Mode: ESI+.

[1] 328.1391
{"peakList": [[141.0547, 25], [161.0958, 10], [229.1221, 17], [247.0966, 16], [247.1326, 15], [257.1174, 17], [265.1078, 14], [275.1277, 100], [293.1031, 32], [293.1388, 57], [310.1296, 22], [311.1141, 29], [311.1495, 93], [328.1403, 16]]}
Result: Composition C15H22NO7+; not identified further. Much of the strong signal is not assigned to this ion. RT = 3.5 min

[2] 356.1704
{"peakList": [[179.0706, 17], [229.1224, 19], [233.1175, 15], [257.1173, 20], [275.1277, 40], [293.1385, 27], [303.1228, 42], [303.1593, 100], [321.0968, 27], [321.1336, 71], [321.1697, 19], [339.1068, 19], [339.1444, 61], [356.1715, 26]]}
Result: Ion C17H26NO7+, likely [M+NH4]+ of C17H22O7; structure open. Estimated probability 0.96. RT = 4.6 min.
Peak formulas, by exact mass: 179.0706: C10H11O3+; 229.1224: C15H17O2+; 233.1175: C14H17O3+; 257.1173: C16H17O3+ (loss of CH9NO4); 275.1277: C16H19O4+ (loss of CH7NO3); 293.1385: C16H21O5+ (loss of CH5NO2); 303.1228: C17H19O5+ (loss of 2 H2O + NH3); 321.1336: C17H21O6+ (loss of H2O + NH3); 339.1444: C17H23O7+ (loss of NH3); 356.1715: C17H26NO7+ precursor

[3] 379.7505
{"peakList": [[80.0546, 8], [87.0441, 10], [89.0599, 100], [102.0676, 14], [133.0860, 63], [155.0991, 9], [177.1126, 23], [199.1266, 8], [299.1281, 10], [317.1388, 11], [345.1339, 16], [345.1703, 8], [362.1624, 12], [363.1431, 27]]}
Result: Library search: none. No confident formula. Fragments with one fitting formula: 133.0860 C6H13O3+, 89.0599 C4H9O2+, 87.0441 C4H7O2+. Commonly read as 133.0860 (polyethylene glycol unit), 89.0599 (polyethylene glycol unit), though other structures fit. RT = 5.1 min

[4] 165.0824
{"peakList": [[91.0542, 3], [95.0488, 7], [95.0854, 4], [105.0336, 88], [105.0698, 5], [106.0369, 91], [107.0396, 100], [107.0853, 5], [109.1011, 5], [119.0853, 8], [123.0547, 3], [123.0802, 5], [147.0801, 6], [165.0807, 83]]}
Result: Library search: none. No confident formula. RT = 7.7 min

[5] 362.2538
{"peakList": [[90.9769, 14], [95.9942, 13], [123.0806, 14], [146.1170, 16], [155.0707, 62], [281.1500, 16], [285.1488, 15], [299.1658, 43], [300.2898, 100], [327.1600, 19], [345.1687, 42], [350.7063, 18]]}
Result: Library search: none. No confident formula. Fragments with one fitting formula: 155.0707 C8H11O3+, 123.0806 C8H11O+. RT = 8.6 min

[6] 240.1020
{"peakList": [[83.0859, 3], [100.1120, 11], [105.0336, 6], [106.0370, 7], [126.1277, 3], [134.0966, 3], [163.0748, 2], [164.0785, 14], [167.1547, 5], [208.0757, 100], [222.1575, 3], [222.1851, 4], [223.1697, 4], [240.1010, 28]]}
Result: Ion C15H14NO2+, likely [M+H]+ of C15H13NO2; structure open. Estimated probability 0.89. RT = 8.8 min.
Peak formulas, by exact mass: 105.0336: C7H5O+; 208.0757: C14H10NO+ (loss of CH4O); 240.1010: C15H14NO2+ precursor
Candidates for C15H13NO2 [M+H]+, with the chance of each: 0.21 3-methoxy-3-phenyl-2H-isoindol-1-one, COC1(c2ccccc2)NC(=O)c2ccccc21; 0.04 methyl 2-(benzylideneamino)benzoate, COC(=O)c1ccccc1N=Cc1ccccc1; 0.75 not listed

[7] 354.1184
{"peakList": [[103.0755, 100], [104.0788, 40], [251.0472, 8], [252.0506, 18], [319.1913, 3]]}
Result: Best ion formula, uncertain: C17H22O6P+. The selected precursor is its M+1 isotope peak. Estimated probability 0.67. RT = 9.3 min

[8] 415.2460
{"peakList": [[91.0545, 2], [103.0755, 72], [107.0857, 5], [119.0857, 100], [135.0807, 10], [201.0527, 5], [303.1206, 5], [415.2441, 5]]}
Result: Best ion formula, uncertain: C23H36NaO5+. Another ion of the same compound would help confirm this. Estimated probability 0.75. RT = 9.8 min.
Peak formulas, by exact mass: 103.0755: C5H11O2+; 107.0857: C8H11+; 119.0857: C9H11+; 135.0807: C9H11O+; 201.0527: C10H10NaO3+; 303.1206: C15H20NaO5+; 415.2441: C23H36NaO5+ precursor

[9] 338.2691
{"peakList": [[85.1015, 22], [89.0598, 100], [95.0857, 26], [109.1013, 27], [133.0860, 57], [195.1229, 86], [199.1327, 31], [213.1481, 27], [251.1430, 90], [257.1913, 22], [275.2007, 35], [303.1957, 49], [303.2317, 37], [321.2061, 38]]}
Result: Best ion formula, uncertain: C20H36NO3+. Estimated probability 0.86. RT = 10.0 min.
Peak formulas, by exact mass: 85.1015: C6H13+; 95.0857: C7H11+; 109.1013: C8H13+; 199.1327: C11H19O3+; 213.1481: C12H21O3+; 275.2007: C18H27O2+ (loss of C2H9NO); 303.2317: C20H31O2+ (loss of H2O + NH3)

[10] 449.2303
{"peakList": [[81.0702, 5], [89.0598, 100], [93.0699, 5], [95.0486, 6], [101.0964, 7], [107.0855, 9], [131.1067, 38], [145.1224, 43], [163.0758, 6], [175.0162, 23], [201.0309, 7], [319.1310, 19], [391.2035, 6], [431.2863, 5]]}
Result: Ion C21H38O8P+, likely [M+H]+ of C21H37O8P; structure open. Estimated probability 0.86. RT = 10.0 min.
Peak formulas, by exact mass: 81.0702: C6H9+; 89.0598: C4H9O2+; 93.0699: C7H9+; 95.0486: C6H7O+; 101.0964: C6H13O+; 107.0855: C8H11+; 131.1067: C7H15O2+; 145.1224: C8H17O2+; 163.0758: C10H11O2+; 175.0162: C6H8O4P+; 201.0309: C8H10O4P+; 319.1310: C14H24O6P+
Candidates for C21H37O8P [M+H]+, with the chance of each: 0.21 CCCCOCCOCCOP(=O)(OCCOCCOCCC)Oc1ccccc1 (in silico); 0.79 not listed

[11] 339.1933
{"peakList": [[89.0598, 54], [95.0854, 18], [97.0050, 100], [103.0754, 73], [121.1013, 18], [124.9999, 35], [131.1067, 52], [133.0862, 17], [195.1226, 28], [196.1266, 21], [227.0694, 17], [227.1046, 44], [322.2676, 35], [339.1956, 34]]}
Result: Best ion formula, uncertain: C22H27O3+. Estimated probability 0.60. RT = 10.1 min.
Peak formulas, by exact mass: 95.0854: C7H11+; 103.0754: C5H11O2+; 121.1013: C9H13+; 131.1067: C7H15O2+; 339.1956: C22H27O3+ precursor

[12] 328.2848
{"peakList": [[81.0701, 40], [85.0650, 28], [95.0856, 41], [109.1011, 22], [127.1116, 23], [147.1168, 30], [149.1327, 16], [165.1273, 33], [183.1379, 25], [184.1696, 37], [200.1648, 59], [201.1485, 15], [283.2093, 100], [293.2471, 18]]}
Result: Composition C19H38NO3+; not identified further. Estimated probability 1.00. RT = 10.7 min.
Peak formulas, by exact mass: 81.0701: C6H9+; 85.0650: C5H9O+; 95.0856: C7H11+; 109.1011: C8H13+; 127.1116: C8H15O+; 147.1168: C11H15+; 149.1327: C11H17+; 165.1273: C11H17O+; 183.1379: C11H19O2+; 184.1696: C11H22NO+; 200.1648: C11H22NO2+; 201.1485: C11H21O3+; 293.2471: C19H33O2+ (loss of H2O + NH3)

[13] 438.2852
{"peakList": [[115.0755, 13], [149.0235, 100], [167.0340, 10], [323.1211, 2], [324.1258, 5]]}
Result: Best ion formula, uncertain: C24H40NO6+. Estimated probability 0.73. RT = 10.7 min.
Peak formulas, by exact mass: 115.0755: C6H11O2+; 149.0235: C8H5O3+; 167.0340: C8H7O4+

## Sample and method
Source given for the study: environmental samples
Acquired on: Q Exactive
Sample: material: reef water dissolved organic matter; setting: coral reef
Dataset: Moorea2021 Diel PearlJam Recharge
